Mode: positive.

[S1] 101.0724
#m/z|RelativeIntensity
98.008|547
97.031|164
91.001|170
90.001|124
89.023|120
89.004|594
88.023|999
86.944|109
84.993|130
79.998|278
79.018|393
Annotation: No confident formula. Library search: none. Eluted at 10.0 min.

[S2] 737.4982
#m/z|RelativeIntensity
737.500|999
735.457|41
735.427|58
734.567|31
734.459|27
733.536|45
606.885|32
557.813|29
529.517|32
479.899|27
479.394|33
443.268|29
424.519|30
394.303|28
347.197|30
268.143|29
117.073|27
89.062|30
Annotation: Ion formula probably C36H74NaO13+. This ion alone may not settle the call. Eluted at 6.8 min.

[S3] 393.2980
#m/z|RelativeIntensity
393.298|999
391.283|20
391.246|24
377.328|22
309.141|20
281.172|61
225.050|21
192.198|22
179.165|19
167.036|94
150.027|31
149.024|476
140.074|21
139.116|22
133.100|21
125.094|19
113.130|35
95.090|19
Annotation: The ion is C22H42NaO4+. This ion alone may not settle the call. Eluted at 8.7 min.

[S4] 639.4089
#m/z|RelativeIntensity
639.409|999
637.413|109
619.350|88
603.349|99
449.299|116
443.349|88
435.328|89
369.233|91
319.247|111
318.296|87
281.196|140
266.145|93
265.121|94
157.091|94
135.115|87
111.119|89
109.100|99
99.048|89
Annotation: Ion formula probably C33H60NaO10+. This scan alone may not settle the call. Eluted at 6.8 min.

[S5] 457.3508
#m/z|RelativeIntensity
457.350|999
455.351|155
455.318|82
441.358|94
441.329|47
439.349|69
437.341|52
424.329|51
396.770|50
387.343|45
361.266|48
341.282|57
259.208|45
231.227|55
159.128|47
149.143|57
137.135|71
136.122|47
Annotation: Ion formula probably C24H50NaO6+. This ion alone may not settle the call. Eluted at 7.7 min.

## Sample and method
Species: Homo sapiens
Acquired on: maXis
Study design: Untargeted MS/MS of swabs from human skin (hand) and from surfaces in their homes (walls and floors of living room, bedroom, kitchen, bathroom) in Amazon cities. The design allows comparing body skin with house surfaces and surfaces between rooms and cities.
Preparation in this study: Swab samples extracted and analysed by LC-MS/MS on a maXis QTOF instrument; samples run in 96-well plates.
Material: skin of right hand
Study: Amazon skin and environmental samples
Tags: Amazon, skin, environment
